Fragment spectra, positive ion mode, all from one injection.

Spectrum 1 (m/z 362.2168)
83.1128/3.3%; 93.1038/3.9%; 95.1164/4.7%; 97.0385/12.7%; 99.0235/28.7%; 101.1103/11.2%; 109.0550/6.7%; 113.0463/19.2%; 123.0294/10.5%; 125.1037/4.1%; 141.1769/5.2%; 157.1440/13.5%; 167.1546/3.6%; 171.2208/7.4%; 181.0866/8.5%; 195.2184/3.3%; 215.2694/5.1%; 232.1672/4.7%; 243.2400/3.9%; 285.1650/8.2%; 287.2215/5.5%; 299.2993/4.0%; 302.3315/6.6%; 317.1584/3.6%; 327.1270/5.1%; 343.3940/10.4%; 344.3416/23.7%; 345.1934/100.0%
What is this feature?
Unassigned. Retention time: 0.0 min.

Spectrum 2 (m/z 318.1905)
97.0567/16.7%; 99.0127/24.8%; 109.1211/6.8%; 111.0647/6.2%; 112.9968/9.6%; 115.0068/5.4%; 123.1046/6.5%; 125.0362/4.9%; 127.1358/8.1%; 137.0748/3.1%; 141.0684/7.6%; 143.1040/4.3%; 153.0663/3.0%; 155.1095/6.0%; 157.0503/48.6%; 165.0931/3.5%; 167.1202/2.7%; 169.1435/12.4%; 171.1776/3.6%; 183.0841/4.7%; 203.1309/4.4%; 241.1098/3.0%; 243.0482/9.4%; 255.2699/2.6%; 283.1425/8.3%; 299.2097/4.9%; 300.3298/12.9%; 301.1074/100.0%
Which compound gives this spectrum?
The ion is C15H28NO6+. A better scan would help confirm this. Some main peaks are unassigned, so the spectrum may be mixed. Retention time: 0.1 min.

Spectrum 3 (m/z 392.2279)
97.0646/100.0% C6H9O+; 99.0438/84.4% C5H7O2+; 101.0600/34.1% C5H9O2+; 109.0642/32.0% C7H9O+; 111.0804/29.2% C7H11O+; 113.0596/90.2% C6H9O2+; 113.9573/15.3%; 115.0753/58.0% C6H11O2+; 121.1007/17.9% C9H13+; 123.0801/39.6% C8H11O+; 125.0593/19.0% C7H9O2+; 127.0747/26.5% C7H11O2+; 131.0701/27.2% C6H11O3+; 135.0820/15.6%; 141.0919/28.4% C8H13O2+; 149.0241/21.9% C8H5O3+; 153.0922/19.5%; 155.0258/17.6%; 157.0865/27.3% C8H13O3+; 157.1497/16.5%; 169.0848/23.2%; 177.1118/15.8% C8H17O4+; 184.2114/15.6%; 214.9861/16.3%; 239.0862/16.1%; 267.0758/16.2%; 332.3865/14.7%; 374.2280/30.9%
Annotation?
Tentative composition C18H34NO8+. Estimated probability 0.64. Retention time: 0.1 min.

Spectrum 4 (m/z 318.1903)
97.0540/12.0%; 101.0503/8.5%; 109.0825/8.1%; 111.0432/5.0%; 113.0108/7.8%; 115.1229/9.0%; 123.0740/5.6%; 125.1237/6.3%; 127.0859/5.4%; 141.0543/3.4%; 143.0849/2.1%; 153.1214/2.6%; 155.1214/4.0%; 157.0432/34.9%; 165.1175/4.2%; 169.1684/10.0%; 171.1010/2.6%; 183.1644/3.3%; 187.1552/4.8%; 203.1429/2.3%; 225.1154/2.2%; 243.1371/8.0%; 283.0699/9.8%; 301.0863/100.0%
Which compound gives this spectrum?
The ion is C15H28NO6+. A better scan would help confirm this. Some main peaks are unassigned, so the spectrum may be mixed. Retention time: 0.2 min.

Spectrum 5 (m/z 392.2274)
95.0854/15.8% C7H11+; 97.0647/100.0% C6H9O+; 99.0440/92.2% C5H7O2+; 101.0597/44.4% C5H9O2+; 109.0651/18.7% C7H9O+; 111.0805/20.6% C7H11O+; 113.0598/80.4% C6H9O2+; 115.0756/51.6% C6H11O2+; 121.1008/20.7% C9H13+; 123.0420/14.3%; 123.0811/37.9% C8H11O+; 125.0599/23.5% C7H9O2+; 131.0699/24.2% C6H11O3+; 132.9322/16.6%; 137.0964/27.7% C9H13O+; 149.8335/13.6%; 157.0859/19.5% C8H13O3+; 164.1077/35.3% C10H14NO+; 169.0860/17.8% C9H13O3+; 203.9843/16.5%; 219.7910/13.3%; 292.6844/13.6%; 296.9555/13.8%; 305.0949/13.0%; 374.2394/36.3%
Identity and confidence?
Tentative composition C18H34NO8+. The call may need more than this one scan. Estimated probability 0.58. Retention time: 0.2 min.

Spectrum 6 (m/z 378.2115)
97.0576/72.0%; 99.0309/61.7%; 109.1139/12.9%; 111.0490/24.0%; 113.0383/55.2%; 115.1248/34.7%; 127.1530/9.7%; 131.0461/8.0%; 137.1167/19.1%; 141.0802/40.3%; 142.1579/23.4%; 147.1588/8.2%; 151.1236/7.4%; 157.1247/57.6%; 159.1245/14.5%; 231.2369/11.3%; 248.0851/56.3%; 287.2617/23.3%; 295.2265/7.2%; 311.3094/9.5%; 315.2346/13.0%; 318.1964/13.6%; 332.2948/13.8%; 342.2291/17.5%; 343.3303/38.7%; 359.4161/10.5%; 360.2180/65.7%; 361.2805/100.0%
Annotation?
Fragments with one fitting formula: 159.1245 C6H15N4O+, 151.1236 C9H15N2+, 113.0383 C9H5+. Retention time: 0.3 min.

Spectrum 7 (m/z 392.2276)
95.0846/23.1% C7H11+; 95.9515/11.6%; 97.0647/86.9% C6H9O+; 99.0439/100.0% C5H7O2+; 99.0803/19.4% C6H11O+; 101.0597/40.9% C5H9O2+; 109.0650/17.5% C7H9O+; 109.1012/14.1% C8H13+; 111.0443/21.9% C6H7O2+; 111.0802/37.0% C7H11O+; 112.9073/13.3%; 113.0596/81.2% C6H9O2+; 115.0754/64.3% C6H11O2+; 123.0806/45.4% C8H11O+; 127.0752/21.6% C7H11O2+; 131.0702/17.8% C6H11O3+; 137.0963/17.8% C9H13O+; 141.0898/12.7%; 157.0862/15.3% C8H13O3+; 164.1065/29.8% C10H14NO+; 180.1020/14.0% C10H14NO2+; 212.0303/11.2%; 271.2655/12.0%; 284.8212/11.4%; 346.3478/12.7%; 374.2439/28.7%
Annotation?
Tentative composition C18H34NO8+. Estimated probability 0.64. Retention time: 0.4 min.

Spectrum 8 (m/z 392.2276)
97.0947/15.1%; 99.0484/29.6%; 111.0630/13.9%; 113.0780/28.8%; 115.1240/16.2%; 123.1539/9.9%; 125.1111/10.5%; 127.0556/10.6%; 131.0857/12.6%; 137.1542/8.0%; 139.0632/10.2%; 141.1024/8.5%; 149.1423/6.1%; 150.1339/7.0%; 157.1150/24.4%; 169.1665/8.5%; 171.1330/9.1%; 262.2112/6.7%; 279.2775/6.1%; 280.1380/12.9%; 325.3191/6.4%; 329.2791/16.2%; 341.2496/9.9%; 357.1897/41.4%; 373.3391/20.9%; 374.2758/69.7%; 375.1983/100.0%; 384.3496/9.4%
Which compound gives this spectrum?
Fragments with one fitting formula: 141.1024 C7H13N2O+, 131.0857 C10H11+. Retention time: 0.4 min.

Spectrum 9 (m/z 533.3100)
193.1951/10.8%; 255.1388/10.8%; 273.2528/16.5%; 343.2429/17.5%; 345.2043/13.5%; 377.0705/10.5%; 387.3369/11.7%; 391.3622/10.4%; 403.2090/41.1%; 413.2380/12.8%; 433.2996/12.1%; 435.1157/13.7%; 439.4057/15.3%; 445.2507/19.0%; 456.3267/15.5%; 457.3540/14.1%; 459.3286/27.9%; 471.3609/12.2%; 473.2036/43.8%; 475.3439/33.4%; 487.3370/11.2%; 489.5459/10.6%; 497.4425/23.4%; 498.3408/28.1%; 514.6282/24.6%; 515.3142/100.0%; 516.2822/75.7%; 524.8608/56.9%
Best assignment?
Tentative composition C30H45O8+. A better scan would help confirm this. Some main peaks are unassigned, so the spectrum may be mixed. Retention time: 0.4 min.

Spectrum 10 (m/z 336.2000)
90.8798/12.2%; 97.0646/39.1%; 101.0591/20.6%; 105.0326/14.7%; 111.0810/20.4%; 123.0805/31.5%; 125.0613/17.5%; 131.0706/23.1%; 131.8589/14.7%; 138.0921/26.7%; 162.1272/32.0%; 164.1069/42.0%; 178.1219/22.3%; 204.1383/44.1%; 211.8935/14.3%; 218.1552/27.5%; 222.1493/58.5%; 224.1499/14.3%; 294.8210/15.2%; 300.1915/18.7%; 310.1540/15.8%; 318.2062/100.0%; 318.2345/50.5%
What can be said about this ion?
Fragments with one fitting formula: 164.1069 C10H14NO+, 162.1272 C11H16N+, 131.0706 C6H11O3+, 123.0805 C8H11O+, 111.0810 C7H11O+, 97.0646 C6H9O+. Retention time: 0.5 min.

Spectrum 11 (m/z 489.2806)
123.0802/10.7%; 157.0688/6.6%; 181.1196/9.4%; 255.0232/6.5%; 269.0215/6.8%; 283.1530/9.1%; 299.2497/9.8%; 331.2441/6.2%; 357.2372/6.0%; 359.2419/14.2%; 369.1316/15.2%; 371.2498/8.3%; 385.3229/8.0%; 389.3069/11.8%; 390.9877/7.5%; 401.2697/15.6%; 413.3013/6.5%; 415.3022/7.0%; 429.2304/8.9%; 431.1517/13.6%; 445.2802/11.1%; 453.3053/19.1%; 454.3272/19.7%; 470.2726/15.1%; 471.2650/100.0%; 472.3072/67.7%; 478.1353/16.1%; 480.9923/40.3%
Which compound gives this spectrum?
Losses from the precursor: HCl to 453.3053. Fragments with one fitting formula: 123.0802 C8H11O+. Retention time: 0.5 min.

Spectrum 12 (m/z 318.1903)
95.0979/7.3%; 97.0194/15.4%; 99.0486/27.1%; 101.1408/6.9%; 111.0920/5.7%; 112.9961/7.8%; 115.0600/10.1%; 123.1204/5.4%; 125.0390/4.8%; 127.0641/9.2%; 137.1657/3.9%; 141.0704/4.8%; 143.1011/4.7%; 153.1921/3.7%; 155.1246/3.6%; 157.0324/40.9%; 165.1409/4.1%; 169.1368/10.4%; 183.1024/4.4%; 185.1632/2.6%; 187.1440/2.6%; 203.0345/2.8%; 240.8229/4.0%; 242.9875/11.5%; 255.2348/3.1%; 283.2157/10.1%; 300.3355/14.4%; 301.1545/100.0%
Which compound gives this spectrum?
The ion is C15H28NO6+. A better scan would help confirm this. Some main peaks are unassigned, so the spectrum may be mixed. Retention time: 0.6 min.

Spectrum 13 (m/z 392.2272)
97.0645/83.6% C6H9O+; 99.0439/100.0% C5H7O2+; 99.0811/18.6% C6H11O+; 101.0596/36.0% C5H9O2+; 109.0646/23.1% C7H9O+; 109.8958/15.1%; 111.0803/37.4% C7H11O+; 113.0598/83.7% C6H9O2+; 115.0750/43.6% C6H11O2+; 123.0801/34.6% C8H11O+; 123.8929/17.3%; 127.0753/18.6% C7H11O2+; 130.0922/13.2%; 131.0704/24.1% C6H11O3+; 141.0911/16.0% C8H13O2+; 157.0879/22.0% C11H11N+•; 166.1273/15.9%; 166.8542/18.0%; 285.8768/16.4%; 346.2057/21.3%; 364.0582/15.5%; 374.2327/37.4%
Which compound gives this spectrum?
Tentative composition C18H34NO8+. Estimated probability 0.64. Retention time: 0.6 min.

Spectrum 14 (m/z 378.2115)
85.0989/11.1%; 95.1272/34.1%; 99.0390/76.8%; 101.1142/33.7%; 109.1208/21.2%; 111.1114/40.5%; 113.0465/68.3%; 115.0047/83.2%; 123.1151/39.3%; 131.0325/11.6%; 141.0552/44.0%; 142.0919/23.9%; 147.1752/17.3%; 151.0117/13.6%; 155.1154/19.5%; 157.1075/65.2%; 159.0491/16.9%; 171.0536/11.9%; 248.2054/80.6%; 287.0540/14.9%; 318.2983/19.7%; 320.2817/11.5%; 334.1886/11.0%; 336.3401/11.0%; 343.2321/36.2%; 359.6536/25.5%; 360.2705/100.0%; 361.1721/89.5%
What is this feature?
Fragments with one fitting formula: 141.0552 C7H9O3+. Retention time: 0.7 min.

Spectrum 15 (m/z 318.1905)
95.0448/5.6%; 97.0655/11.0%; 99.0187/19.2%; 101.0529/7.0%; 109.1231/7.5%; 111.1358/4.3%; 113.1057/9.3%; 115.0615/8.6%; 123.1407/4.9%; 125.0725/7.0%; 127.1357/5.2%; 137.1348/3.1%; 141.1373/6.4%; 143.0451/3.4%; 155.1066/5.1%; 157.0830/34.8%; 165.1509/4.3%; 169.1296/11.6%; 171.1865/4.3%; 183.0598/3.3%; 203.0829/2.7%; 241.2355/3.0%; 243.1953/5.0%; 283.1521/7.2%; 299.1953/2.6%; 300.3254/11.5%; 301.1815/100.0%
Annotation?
The ion is C15H28NO6+. A better scan would help confirm this. Some main peaks are unassigned, so the spectrum may be mixed. Retention time: 0.7 min.

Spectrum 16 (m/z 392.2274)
95.0867/18.8%; 97.0646/88.4% C6H9O+; 99.0438/100.0% C5H7O2+; 101.0598/29.5% C5H9O2+; 109.0643/21.0% C7H9O+; 111.0439/19.0% C6H7O2+; 111.0801/18.0% C7H11O+; 113.0596/68.8% C6H9O2+; 115.0753/59.9% C6H11O2+; 123.0801/49.5% C8H11O+; 131.0701/26.6% C6H11O3+; 149.0232/24.4% C8H5O3+; 157.0858/19.0% C8H13O3+; 205.8175/19.2%; 207.1019/14.7% C12H15O3+ (loss of C6H19NO5); 320.8734/14.4%; 356.1906/17.7%; 374.1823/21.6%; 374.2371/25.6%
Identity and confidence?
Tentative composition C18H34NO8+. Estimated probability 0.64. Retention time: 0.8 min.

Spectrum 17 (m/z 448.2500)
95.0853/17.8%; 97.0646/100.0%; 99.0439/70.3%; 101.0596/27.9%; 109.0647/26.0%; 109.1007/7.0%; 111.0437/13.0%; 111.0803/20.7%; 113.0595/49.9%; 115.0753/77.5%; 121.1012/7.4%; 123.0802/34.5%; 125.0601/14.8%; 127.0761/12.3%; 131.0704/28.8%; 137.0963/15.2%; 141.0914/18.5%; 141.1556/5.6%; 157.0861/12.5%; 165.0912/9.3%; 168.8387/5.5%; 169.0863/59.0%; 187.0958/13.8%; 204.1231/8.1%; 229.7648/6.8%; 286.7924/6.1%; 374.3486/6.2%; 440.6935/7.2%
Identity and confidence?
Fragments with one fitting formula: 169.0863 C9H13O3+, 165.0912 C10H13O2+, 157.0861 C8H13O3+, 141.0914 C8H13O2+, 137.0963 C9H13O+, 131.0704 C6H11O3+, 125.0601 C7H9O2+, 123.0802 C8H11O+, 121.1012 C9H13+, 115.0753 C6H11O2+, 113.0595 C6H9O2+, 111.0803 C7H11O+, 111.0437 C6H7O2+, 109.1007 C8H13+, 109.0647 C7H9O+, 101.0596 C5H9O2+, 99.0439 C5H7O2+, 97.0646 C6H9O+, 95.0853 C7H11+. Formula candidates: C25H38NO4S+ (score 0.38, explains 93%). Retention time: 0.8 min.

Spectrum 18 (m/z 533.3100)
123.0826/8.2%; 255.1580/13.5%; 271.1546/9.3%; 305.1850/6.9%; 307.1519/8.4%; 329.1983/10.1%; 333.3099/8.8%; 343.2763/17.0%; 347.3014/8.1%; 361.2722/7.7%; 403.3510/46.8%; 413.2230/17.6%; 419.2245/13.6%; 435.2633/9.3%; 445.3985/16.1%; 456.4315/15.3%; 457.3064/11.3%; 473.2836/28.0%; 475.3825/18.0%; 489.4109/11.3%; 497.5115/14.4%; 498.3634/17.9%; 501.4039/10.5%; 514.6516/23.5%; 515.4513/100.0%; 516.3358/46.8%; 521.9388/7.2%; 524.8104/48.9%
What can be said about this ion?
Tentative composition C30H45O8+. Some main peaks are unassigned, so the spectrum may be mixed. Retention time: 0.8 min.

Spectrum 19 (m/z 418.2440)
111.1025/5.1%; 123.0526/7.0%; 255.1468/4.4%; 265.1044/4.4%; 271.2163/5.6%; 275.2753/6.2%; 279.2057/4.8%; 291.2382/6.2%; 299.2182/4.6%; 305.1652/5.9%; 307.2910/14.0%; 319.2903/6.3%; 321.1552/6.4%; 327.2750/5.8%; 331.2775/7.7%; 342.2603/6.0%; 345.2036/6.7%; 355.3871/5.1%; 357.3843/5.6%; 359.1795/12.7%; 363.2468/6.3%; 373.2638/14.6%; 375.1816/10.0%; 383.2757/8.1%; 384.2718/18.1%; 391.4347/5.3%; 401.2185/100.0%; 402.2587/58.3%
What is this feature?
Tentative composition C21H32N5O4+. Some main peaks are unassigned, so the spectrum may be mixed. Retention time: 0.9 min.

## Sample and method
Organism or sample type: Homo sapiens
Acquired on: LTQ Orbitrap Velos
Material: hepatocarcinoma cell line cells
Extract: chloroform/methanol lipid phase (MPLEx)
Treatment: mock infection (no virus)
Method: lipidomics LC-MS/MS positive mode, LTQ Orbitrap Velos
Time: 48 h
Project: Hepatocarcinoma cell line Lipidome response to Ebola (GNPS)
